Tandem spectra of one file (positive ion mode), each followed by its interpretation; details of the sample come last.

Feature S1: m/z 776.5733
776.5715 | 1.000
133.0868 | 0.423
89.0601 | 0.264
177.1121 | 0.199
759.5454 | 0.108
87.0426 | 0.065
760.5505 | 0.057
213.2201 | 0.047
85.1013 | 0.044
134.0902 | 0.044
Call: Losses from the precursor: NH3 to 759.5454. Peaks explained: 759.5454 C38H79O14+, 89.0601 C4H9O2+. Tentative composition C38H82NO14+. Likely class: Organooxygen compounds. Retention time: 6.6 min.

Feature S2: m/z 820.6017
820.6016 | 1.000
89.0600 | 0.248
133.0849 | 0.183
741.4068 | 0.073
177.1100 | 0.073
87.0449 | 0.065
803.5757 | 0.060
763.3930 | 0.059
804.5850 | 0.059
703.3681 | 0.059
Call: Losses from the precursor: NH3 to 803.5757. Tentative composition C40H86NO15+. This scan alone may not settle the call. Retention time: 6.6 min.

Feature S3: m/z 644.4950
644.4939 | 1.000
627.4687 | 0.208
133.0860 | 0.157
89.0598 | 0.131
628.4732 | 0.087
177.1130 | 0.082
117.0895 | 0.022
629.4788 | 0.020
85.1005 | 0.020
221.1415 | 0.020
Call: Losses from the precursor: NH3 to 627.4687. Assigned ions: 627.4687 C32H67O11+, 89.0598 C4H9O2+, 85.1005 C6H13+. [M+NH4]+ of C32H66O11; a weak lead is CCCCCCCCCCCCOCCOCCOCCOCCOCCOCCOCCOCCOCCOCCO or something close to it. Likely class: Organooxygen compounds. Retention time: 6.6 min.
Possible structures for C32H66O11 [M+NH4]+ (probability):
- 0.50 CCCCCCCCCCCCOCCOCCOCCOCCOCCOCCOCCOCCOCCOCCO
- 0.50 other

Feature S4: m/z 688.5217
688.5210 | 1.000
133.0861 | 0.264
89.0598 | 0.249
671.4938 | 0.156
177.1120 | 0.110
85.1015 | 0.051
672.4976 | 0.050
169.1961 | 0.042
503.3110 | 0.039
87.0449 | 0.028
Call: Losses from the precursor: NH3 to 671.4938. Ion C34H74NO12+, likely [M+NH4]+ of C34H70O12; structure open. Likely class: Organooxygen compounds. Retention time: 6.6 min.
Possible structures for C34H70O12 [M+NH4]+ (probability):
- 0.48 CCCCCCCCCCCCOCCOCCOCCOCCOCCOCCOCCOCCOCCOCCOCCO
- 0.52 other

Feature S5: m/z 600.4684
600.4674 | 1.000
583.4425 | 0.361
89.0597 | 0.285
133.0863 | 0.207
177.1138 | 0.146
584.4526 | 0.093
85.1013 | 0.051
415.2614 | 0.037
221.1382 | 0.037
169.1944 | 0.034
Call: Losses from the precursor: NH3 to 583.4425. Composition C30H66NO10+; not identified further. This scan alone may not settle the call. Retention time: 6.6 min.

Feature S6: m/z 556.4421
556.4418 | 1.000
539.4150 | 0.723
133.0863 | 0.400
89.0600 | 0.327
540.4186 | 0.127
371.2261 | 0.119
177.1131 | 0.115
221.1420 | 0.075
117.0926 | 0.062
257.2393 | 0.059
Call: Losses from the precursor: NH3 to 539.4150. Fragments: 539.4150 C28H59O9+, 371.2261 C16H35O9+, 89.0600 C4H9O2+. [M+NH4]+ of C28H58O9; a weak lead is Octaethylene glycol monododecyl ether, CCCCCCCCCCCCOCCOCCOCCOCCOCCOCCOCCOCCO or something close to it. Retention time: 6.6 min.
Possible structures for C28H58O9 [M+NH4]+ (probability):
- 0.61 Octaethylene glycol monododecyl ether, CCCCCCCCCCCCOCCOCCOCCOCCOCCOCCOCCOCCO
- 0.39 other

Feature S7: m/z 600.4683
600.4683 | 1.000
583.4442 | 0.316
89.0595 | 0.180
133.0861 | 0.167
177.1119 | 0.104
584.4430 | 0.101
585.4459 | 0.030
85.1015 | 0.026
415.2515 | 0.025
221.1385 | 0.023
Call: Main product ions: 583.4442 C30H63O10+, 89.0595 C4H9O2+, 85.1015 C6H13+. [M+NH4]+ of C30H62O10; a weak lead is Polidocanol, CCCCCCCCCCCCOCCOCCOCCOCCOCCOCCOCCOCCOCCO or something close to it. Likely class: Organooxygen compounds. Retention time: 6.7 min.
Possible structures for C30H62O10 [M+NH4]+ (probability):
- 0.56 Polidocanol, CCCCCCCCCCCCOCCOCCOCCOCCOCCOCCOCCOCCOCCO
- 0.44 other

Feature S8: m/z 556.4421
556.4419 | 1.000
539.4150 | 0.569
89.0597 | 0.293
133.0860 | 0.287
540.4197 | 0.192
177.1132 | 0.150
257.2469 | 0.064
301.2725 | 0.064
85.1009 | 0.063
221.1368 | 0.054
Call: Losses from the precursor: NH3 to 539.4150. Fragment formulas: 539.4150 C28H59O9+, 301.2725 C18H37O3+, 257.2469 C16H33O2+, 221.1368 C10H21O5+, 89.0597 C4H9O2+, 85.1009 C6H13+. [M+NH4]+ of C28H58O9; a weak lead is Octaethylene glycol monododecyl ether, CCCCCCCCCCCCOCCOCCOCCOCCOCCOCCOCCOCCO or something close to it. Retention time: 6.7 min.
Possible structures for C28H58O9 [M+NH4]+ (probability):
- 0.62 Octaethylene glycol monododecyl ether, CCCCCCCCCCCCOCCOCCOCCOCCOCCOCCOCCOCCO
- 0.38 other

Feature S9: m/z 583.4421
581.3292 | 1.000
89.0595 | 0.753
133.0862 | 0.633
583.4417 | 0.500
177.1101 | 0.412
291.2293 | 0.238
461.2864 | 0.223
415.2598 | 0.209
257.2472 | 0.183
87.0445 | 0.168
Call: Composition C30H63O10+; not identified further. Another ion of the same compound would help confirm this. Retention time: 6.7 min.

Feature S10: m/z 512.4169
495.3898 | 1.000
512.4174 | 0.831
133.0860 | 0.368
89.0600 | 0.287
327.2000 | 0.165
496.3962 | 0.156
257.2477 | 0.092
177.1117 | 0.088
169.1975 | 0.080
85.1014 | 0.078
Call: Losses from the precursor: NH3 to 495.3898. Main product ions: 495.3898 C26H55O8+, 327.2000 C14H31O8+, 89.0600 C4H9O2+. [M+NH4]+ of C26H54O8; a weak lead is Dodecylheptaglycol, CCCCCCCCCCCCOCCOCCOCCOCCOCCOCCOCCO or something close to it. Likely class: Organooxygen compounds. Retention time: 6.7 min.
Possible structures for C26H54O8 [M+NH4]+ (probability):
- 0.68 Dodecylheptaglycol, CCCCCCCCCCCCOCCOCCOCCOCCOCCOCCOCCO
- 0.32 other

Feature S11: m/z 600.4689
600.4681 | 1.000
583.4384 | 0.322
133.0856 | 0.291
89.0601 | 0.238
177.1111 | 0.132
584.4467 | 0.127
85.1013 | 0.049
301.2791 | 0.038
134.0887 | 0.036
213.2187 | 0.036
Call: Fragment formulas: 583.4384 C30H63O10+, 89.0601 C4H9O2+, 85.1013 C6H13+. [M+NH4]+ of C30H62O10; a weak lead is Polidocanol, CCCCCCCCCCCCOCCOCCOCCOCCOCCOCCOCCOCCOCCO or something close to it. Likely class: Organooxygen compounds. Retention time: 6.7 min.
Possible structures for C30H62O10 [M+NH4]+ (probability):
- 0.55 Polidocanol, CCCCCCCCCCCCOCCOCCOCCOCCOCCOCCOCCOCCOCCO
- 0.45 other

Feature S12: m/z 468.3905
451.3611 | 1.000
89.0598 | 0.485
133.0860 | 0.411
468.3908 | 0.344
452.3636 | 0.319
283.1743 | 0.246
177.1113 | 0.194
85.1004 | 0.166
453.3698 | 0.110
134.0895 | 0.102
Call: Losses from the precursor: NH3 to 451.3611. [M+NH4]+ of C24H50O7; a weak lead is Hexaethylene glycol monododecyl ether, CCCCCCCCCCCCOCCOCCOCCOCCOCCOCCO or something close to it. Likely class: Organooxygen compounds. Retention time: 6.7 min.
Possible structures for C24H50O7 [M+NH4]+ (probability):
- 0.68 Hexaethylene glycol monododecyl ether, CCCCCCCCCCCCOCCOCCOCCOCCOCCOCCO
- 0.32 other

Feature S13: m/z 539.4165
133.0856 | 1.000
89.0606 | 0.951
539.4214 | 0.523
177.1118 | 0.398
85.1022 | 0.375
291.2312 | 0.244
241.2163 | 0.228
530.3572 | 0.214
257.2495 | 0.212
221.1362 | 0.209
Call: No confident formula. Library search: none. Retention time: 6.7 min.

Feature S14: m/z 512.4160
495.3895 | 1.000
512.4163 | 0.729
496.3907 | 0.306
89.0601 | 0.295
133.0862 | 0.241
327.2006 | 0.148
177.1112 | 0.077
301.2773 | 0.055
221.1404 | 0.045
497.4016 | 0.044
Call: Losses from the precursor: NH3 to 495.3895. Peaks explained: 495.3895 C26H55O8+, 89.0601 C4H9O2+. [M+NH4]+ of C26H54O8; a weak lead is Dodecylheptaglycol, CCCCCCCCCCCCOCCOCCOCCOCCOCCOCCOCCO or something close to it. Likely class: Organooxygen compounds. Retention time: 6.7 min.
Possible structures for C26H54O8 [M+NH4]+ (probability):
- 0.69 Dodecylheptaglycol, CCCCCCCCCCCCOCCOCCOCCOCCOCCOCCOCCO
- 0.31 other

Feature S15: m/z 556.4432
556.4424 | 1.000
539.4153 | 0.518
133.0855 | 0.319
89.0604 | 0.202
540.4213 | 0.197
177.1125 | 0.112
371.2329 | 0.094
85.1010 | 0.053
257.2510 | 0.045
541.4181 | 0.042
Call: Losses from the precursor: NH3 to 539.4153. Fragments: 539.4153 C28H59O9+, 89.0604 C4H9O2+, 85.1010 C6H13+. [M+NH4]+ of C28H58O9; a weak lead is Octaethylene glycol monododecyl ether, CCCCCCCCCCCCOCCOCCOCCOCCOCCOCCOCCOCCO or something close to it. Retention time: 6.7 min.
Possible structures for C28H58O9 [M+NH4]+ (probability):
- 0.62 Octaethylene glycol monododecyl ether, CCCCCCCCCCCCOCCOCCOCCOCCOCCOCCOCCOCCO
- 0.38 other

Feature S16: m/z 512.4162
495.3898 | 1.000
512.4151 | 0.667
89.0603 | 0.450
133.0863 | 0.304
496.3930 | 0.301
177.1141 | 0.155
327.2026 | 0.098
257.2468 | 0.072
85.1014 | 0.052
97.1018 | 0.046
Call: Losses from the precursor: NH3 to 495.3898. Peaks explained: 495.3898 C26H55O8+, 89.0603 C4H9O2+. [M+NH4]+ of C26H54O8; a weak lead is Dodecylheptaglycol, CCCCCCCCCCCCOCCOCCOCCOCCOCCOCCOCCO or something close to it. Likely class: Organooxygen compounds. Retention time: 6.7 min.
Possible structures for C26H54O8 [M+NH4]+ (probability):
- 0.67 Dodecylheptaglycol, CCCCCCCCCCCCOCCOCCOCCOCCOCCOCCOCCO
- 0.33 other

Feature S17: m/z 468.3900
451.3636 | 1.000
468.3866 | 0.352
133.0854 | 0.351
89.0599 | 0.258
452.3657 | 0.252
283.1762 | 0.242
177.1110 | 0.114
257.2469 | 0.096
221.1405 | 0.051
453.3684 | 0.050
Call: Losses from the precursor: NH3 to 451.3636. Fragments: 451.3636 C24H51O7+, 283.1762 C12H27O7+, 257.2469 C16H33O2+. [M+NH4]+ of C24H50O7; a weak lead is Hexaethylene glycol monododecyl ether, CCCCCCCCCCCCOCCOCCOCCOCCOCCOCCO or something close to it. Likely class: Organooxygen compounds. Retention time: 6.7 min.
Possible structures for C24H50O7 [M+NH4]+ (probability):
- 0.70 Hexaethylene glycol monododecyl ether, CCCCCCCCCCCCOCCOCCOCCOCCOCCOCCO
- 0.30 other

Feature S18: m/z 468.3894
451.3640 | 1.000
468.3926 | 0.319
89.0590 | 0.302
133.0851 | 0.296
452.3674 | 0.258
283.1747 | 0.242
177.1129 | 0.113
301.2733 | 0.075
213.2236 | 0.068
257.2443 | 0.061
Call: Losses from the precursor: NH3 to 451.3640. Fragment formulas: 451.3640 C24H51O7+, 283.1747 C12H27O7+. [M+NH4]+ of C24H50O7; a weak lead is Hexaethylene glycol monododecyl ether, CCCCCCCCCCCCOCCOCCOCCOCCOCCOCCO or something close to it. Likely class: Organooxygen compounds. Retention time: 6.7 min.
Possible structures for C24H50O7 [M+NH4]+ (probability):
- 0.68 Hexaethylene glycol monododecyl ether, CCCCCCCCCCCCOCCOCCOCCOCCOCCOCCO
- 0.32 other

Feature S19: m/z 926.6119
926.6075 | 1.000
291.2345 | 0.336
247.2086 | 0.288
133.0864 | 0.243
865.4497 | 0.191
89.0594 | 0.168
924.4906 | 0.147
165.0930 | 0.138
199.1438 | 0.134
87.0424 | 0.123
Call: Small ions: 89.0594 C4H9O2+. No confident formula. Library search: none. Retention time: 6.7 min.

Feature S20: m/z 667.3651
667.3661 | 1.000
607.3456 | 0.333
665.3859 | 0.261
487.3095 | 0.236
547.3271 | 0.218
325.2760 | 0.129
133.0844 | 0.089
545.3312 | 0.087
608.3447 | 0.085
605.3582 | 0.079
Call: Losses from the precursor: C2H4O2 to 607.3456. No confident formula. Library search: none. Retention time: 6.7 min.

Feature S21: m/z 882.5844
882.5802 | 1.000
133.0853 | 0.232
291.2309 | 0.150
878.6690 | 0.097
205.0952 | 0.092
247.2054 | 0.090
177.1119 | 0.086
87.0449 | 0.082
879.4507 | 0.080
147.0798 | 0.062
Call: No confident formula. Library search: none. Retention time: 6.8 min.

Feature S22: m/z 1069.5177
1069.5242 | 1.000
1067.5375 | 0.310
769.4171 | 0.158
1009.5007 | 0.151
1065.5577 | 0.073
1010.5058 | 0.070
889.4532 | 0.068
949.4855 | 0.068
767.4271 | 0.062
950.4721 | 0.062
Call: Losses from the precursor: C6H12O6 to 889.4532. Main product ions: 889.4532 C45H70NaO16+, 767.4271 C33H67O19+. Tentative composition C51H82NaO22+. Likely class: Steroids and steroid derivatives. Retention time: 6.8 min.

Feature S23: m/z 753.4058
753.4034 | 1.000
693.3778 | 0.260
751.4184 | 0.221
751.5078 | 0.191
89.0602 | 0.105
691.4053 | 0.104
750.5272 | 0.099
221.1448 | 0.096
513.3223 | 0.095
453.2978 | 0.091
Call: Small ions: 89.0602 C4H9O2+. No confident formula. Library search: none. Retention time: 6.8 min.

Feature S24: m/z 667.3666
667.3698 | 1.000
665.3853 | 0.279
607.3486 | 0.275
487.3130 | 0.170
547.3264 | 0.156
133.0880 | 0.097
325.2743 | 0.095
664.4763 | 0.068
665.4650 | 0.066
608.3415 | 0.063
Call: No confident formula. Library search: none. Retention time: 6.8 min.

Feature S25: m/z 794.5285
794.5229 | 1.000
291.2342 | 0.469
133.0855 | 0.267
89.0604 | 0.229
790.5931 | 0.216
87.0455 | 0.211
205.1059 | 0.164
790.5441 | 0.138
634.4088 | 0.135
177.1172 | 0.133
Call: Small ions: 89.0604 C4H9O2+. No confident formula. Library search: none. Retention time: 6.8 min.

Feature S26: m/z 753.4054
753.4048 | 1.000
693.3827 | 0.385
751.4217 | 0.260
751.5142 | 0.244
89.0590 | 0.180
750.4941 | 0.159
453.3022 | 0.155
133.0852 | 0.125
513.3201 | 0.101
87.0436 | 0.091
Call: Losses from the precursor: C2H4O2 to 693.3827. Small ions: 89.0590 C4H9O2+, 87.0436 C4H7O2+. No confident formula. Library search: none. Retention time: 6.8 min.

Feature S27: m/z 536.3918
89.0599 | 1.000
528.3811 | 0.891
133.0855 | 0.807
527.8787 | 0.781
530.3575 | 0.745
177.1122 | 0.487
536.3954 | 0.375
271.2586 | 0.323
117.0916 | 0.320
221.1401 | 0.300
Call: Small ions: 117.0916 C6H13O2+, 89.0599 C4H9O2+. No confident formula. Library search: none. Retention time: 6.8 min.

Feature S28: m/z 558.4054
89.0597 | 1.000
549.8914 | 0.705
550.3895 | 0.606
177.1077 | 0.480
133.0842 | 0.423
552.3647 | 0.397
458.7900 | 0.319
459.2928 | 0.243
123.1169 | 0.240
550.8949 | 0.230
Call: Small ions: 123.1169 C9H15+, 89.0597 C4H9O2+. No confident formula. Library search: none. Retention time: 6.8 min.

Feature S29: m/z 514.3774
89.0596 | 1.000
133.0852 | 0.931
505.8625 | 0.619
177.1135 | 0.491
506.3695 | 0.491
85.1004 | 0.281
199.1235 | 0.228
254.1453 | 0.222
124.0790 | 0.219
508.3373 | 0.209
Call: Small ions: 89.0596 C4H9O2+, 85.1004 C6H13+. No confident formula. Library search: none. Retention time: 6.8 min.

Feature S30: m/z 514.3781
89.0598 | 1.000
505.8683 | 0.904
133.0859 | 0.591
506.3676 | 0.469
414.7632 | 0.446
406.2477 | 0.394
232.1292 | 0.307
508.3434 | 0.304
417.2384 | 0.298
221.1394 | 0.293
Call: Small ions: 89.0598 C4H9O2+. No confident formula. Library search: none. Retention time: 6.8 min.

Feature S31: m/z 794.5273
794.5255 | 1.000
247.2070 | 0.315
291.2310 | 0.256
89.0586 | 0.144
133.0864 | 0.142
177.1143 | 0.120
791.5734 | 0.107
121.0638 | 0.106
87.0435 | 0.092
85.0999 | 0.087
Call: Small ions: 89.0586 C4H9O2+, 87.0435 C4H7O2+. No confident formula. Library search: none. Retention time: 6.8 min.

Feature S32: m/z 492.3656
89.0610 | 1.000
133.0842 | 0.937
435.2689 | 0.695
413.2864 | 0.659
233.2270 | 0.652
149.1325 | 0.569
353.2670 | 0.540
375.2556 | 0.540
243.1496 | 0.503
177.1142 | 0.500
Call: Small ions: 149.1325 C11H17+. No confident formula. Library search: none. Retention time: 6.8 min.

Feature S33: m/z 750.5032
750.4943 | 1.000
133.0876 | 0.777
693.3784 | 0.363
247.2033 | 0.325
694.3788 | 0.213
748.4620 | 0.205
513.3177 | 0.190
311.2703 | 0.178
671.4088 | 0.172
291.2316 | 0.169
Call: No confident formula. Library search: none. Retention time: 6.8 min.

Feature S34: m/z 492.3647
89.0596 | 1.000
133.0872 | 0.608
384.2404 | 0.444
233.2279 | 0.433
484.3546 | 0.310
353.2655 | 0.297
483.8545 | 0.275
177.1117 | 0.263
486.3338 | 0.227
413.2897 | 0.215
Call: Small ions: 89.0596 C4H9O2+. No confident formula. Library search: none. Retention time: 6.8 min.

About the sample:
Species: Homo sapiens
MS platform: maXis
Study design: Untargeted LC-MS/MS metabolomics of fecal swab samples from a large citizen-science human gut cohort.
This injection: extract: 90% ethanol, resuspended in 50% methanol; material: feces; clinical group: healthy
Data set: AmericanGut3K dataset
Keywords: Fecal
